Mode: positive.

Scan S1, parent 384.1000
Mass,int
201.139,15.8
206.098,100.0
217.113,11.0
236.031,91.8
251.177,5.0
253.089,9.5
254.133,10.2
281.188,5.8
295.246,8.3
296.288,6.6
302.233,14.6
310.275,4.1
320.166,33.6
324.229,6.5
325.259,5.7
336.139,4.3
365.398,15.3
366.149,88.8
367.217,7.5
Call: Ion formula probably C17H19N3NaO4S+. A better scan would help confirm this. Eluted at 2.8 min.

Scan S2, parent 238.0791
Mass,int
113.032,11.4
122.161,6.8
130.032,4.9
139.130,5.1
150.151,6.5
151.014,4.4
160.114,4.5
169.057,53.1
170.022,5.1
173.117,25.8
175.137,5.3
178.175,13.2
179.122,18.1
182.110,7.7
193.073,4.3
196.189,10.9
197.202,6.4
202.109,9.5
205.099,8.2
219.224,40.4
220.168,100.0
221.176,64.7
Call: Ion formula probably C11H10F2N3O+. A better scan would help confirm this. Eluted at 2.8 min.

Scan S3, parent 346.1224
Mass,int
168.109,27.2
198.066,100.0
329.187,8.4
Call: Ion formula probably C17H20N3O3S+. Eluted at 2.9 min.
Peak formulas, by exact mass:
198.066 C11H8N3O+ loss of C6H12O2S

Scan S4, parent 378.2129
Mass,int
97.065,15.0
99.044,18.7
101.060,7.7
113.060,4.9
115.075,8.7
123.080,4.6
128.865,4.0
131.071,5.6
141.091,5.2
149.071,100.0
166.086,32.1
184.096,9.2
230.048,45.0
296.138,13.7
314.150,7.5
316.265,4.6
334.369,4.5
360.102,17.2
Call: By mass alone: 141.091 C8H13O2+, 131.071 C6H11O3+, 101.060 C5H9O2+. Eluted at 2.9 min.

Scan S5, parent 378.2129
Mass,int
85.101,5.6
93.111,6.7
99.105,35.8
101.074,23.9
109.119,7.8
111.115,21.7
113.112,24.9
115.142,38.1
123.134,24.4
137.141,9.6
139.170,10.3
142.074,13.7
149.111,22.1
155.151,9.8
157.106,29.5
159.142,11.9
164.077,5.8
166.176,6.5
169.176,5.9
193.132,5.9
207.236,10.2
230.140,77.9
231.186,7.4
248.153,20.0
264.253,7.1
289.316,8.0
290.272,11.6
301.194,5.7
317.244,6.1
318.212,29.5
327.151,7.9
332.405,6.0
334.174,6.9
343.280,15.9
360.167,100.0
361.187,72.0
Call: Losses from the precursor: NH3 to 361.187. By mass alone: 85.101 C6H13+. Eluted at 2.9 min.

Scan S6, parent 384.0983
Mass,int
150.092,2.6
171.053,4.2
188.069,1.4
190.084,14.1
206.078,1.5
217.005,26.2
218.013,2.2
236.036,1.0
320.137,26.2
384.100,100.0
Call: [M+Na]+ of C17H19N3O4S, probably Omeprazole sulfone, COc1ccc2nc(S(=O)(=O)Cc3ncc(C)c(OC)c3C)[nH]c2c1. Class: Benzimidazoles. Eluted at 2.9 min.
Peak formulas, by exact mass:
150.092 C9H12NO+ from *Cc1ncc(C)c(OC)c1C
171.053 C8H8N2NaO+
190.084 C9H13NNaO2+ loss of C8H6N2O2S
206.078 C9H13NNaO3+ loss of C8H6N2OS
217.005 C8H6N2NaO2S+ loss of C9H13NO2
236.036 C9H11NNaO3S+ loss of C8H8N2O
320.137 C17H19N3NaO2+ loss of O2S
384.100 precursor
Structure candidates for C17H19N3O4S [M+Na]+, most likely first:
Omeprazole sulfone, COc1ccc2nc(S(=O)(=O)Cc3ncc(C)c(OC)c3C)[nH]c2c1 0.87
5-hydroxyomeprazole, COc1ccc2nc([S+]([O-])Cc3ncc(CO)c(OC)c3C)[nH]c2c1 0.05
not listed 0.08

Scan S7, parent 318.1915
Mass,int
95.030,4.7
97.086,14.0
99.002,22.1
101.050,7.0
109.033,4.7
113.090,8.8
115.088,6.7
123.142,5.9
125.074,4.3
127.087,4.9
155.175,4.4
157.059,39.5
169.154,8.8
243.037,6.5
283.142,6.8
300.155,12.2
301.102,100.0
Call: Ion formula C15H28NO6+; adduct and structure open. A better scan would help confirm this. Eluted at 2.9 min.

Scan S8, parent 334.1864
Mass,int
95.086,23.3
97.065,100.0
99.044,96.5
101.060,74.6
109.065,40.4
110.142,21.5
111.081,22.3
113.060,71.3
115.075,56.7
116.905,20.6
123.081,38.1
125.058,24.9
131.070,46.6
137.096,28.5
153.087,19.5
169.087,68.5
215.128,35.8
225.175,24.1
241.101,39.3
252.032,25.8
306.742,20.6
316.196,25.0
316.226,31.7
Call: Ion C15H28NO7+, likely [M+NH4]+ of C15H24O7; structure open. A better scan would help confirm this. Eluted at 2.9 min.
Peak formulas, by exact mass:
95.086 C7H11+
97.065 C6H9O+
99.044 C5H7O2+
101.060 C5H9O2+
109.065 C7H9O+
111.081 C7H11O+
113.060 C6H9O2+
115.075 C6H11O2+
123.081 C8H11O+
131.070 C6H11O3+
137.096 C9H13O+ loss of C6H15NO6
169.087 C9H13O3+ loss of C6H15NO4
215.128 C11H19O4+ loss of C4H9NO3

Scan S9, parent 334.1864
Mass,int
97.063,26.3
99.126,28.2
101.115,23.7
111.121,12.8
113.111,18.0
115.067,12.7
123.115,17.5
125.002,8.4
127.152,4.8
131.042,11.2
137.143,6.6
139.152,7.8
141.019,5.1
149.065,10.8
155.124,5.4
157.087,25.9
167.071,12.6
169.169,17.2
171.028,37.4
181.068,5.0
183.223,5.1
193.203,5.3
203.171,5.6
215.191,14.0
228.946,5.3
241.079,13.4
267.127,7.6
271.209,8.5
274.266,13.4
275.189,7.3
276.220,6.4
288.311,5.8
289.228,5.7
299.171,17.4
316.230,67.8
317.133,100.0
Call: Ion formula probably C15H28NO7+. A better scan would help confirm this. Eluted at 2.9 min.

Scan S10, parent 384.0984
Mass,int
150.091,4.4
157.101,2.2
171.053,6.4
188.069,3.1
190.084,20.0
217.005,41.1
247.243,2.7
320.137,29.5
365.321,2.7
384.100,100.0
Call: [M+Na]+ of C17H19N3O4S, probably Omeprazole sulfone, COc1ccc2nc(S(=O)(=O)Cc3ncc(C)c(OC)c3C)[nH]c2c1. Class: Benzimidazoles. Eluted at 3.1 min.
Peak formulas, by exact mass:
150.091 C9H12NO+ from *Cc1ncc(C)c(OC)c1C
157.101 C12H13+
171.053 C8H8N2NaO+
188.069 C9H11NNaO2+ loss of C8H8N2O2S
190.084 C9H13NNaO2+ loss of C8H6N2O2S
217.005 C8H6N2NaO2S+ loss of C9H13NO2
320.137 C17H19N3NaO2+ loss of O2S
384.100 precursor
Structure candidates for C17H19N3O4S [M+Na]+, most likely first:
Omeprazole sulfone, COc1ccc2nc(S(=O)(=O)Cc3ncc(C)c(OC)c3C)[nH]c2c1 0.88
5-hydroxyomeprazole, COc1ccc2nc([S+]([O-])Cc3ncc(CO)c(OC)c3C)[nH]c2c1 0.05
not listed 0.07

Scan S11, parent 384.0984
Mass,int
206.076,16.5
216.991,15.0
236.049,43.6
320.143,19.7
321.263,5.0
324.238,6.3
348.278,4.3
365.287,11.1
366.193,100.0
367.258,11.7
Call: Ion formula C17H19N3NaO4S+; adduct and structure open. A better scan would help confirm this. Eluted at 3.1 min.

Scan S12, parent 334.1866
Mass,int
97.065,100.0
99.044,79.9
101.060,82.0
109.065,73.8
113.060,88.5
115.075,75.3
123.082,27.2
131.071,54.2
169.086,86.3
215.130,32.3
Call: Ion formula C15H28NO7+; adduct and structure open. A better scan would help confirm this. Eluted at 3.1 min.
Peak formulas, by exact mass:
97.065 C6H9O+
99.044 C5H7O2+
101.060 C5H9O2+
109.065 C7H9O+
113.060 C6H9O2+
115.075 C6H11O2+
131.071 C6H11O3+
169.086 C9H13O3+ loss of C6H15NO4
215.130 C14H17NO+•

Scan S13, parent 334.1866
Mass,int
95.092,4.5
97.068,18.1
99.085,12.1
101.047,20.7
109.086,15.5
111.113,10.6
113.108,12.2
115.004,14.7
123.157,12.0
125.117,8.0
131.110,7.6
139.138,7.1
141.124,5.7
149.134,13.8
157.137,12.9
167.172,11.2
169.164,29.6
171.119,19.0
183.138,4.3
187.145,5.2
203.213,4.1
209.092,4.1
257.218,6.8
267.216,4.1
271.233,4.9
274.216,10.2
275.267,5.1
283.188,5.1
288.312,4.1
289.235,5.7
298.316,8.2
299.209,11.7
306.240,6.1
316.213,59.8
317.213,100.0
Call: Ion formula probably C15H28NO7+. A better scan would help confirm this. Much of the strong signal is not assigned to this ion. Eluted at 3.1 min.

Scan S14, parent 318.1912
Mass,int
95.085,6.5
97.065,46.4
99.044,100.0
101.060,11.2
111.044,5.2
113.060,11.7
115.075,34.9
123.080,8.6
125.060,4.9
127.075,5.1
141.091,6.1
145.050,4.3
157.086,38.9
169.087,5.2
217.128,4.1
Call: Ion C15H28NO6+, likely [M+NH4]+ of C15H24O6; structure open. Eluted at 3.1 min.
Peak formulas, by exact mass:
95.085 C7H11+
97.065 C6H9O+
99.044 C5H7O2+
101.060 C5H9O2+
111.044 C6H7O2+
113.060 C6H9O2+
115.075 C6H11O2+
123.080 C8H11O+ loss of C7H17NO5
125.060 C7H9O2+ loss of C8H19NO4
127.075 C7H11O2+ loss of C8H17NO4
141.091 C8H13O2+ loss of C7H15NO4
145.050 C6H9O4+ loss of C9H19NO2
157.086 C8H13O3+ loss of C7H15NO3
Structure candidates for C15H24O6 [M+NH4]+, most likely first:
CC=COC1C(C2COC(C)(C)O2)OC2OC(C)(C)OC21 0.11
not listed 0.89

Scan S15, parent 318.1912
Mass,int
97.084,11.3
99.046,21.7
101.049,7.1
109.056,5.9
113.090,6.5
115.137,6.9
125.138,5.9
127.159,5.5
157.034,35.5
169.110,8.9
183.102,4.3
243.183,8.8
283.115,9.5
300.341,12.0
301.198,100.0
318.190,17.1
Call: Ion formula C15H28NO6+; adduct and structure open. A better scan would help confirm this. Much of the strong signal is not assigned to this ion. Eluted at 3.1 min.

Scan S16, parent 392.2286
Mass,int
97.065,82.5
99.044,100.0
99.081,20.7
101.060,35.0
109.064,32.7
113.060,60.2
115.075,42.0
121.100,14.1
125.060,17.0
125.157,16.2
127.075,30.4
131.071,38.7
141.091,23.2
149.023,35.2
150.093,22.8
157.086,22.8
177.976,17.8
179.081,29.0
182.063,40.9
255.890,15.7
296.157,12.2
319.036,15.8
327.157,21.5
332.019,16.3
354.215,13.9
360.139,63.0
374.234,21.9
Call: Ion formula probably C19H30N5O4+. A better scan would help confirm this. Eluted at 3.1 min.
Peak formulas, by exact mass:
97.065 C6H9O+
99.044 C5H7O2+
99.081 C6H11O+
101.060 C5H9O2+
109.064 C7H9O+
113.060 C6H9O2+
115.075 C6H11O2+
121.100 C9H13+
125.060 C7H9O2+
127.075 C7H11O2+
131.071 C6H11O3+
141.091 C8H13O2+
149.023 C8H5O3+
157.086 C8H13O3+
179.081 C9H11N2O2+
327.157 C18H21N3O3+•
354.215 C16H28N5O4+ loss of C3H2

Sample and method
Source: Homo sapiens
Mass spectrometer: LTQ Velos ETD
Study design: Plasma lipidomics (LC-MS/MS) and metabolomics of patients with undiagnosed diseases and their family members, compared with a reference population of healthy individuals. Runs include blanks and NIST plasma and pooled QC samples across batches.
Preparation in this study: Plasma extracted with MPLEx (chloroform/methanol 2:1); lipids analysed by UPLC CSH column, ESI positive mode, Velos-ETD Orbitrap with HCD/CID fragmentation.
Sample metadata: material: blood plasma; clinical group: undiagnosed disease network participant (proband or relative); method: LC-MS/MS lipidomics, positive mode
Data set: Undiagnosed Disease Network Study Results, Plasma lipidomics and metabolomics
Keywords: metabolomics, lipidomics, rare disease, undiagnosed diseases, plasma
